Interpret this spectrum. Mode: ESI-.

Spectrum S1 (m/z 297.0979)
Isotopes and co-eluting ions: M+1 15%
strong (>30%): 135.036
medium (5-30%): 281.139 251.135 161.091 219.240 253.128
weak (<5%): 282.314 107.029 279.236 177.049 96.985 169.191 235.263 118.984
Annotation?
Best ion formula, uncertain: C14H17O7-. This scan alone may not settle the call. Some main peaks are unassigned, so the spectrum may be mixed. Eluted at 1694 s. Energy setting: 35.

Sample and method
Listed for the study as a whole: Petroselinum crispum, blank sample
Instrument: LTQ-FT (Thermo Fisher Scientific)
Sample metadata: treatment: greenhouse grown, 34S labeled; cultivar: Paramount; tissue: shoot; organism: Petroselinum crispum
Title: LC-MS analysis of parsley
Repository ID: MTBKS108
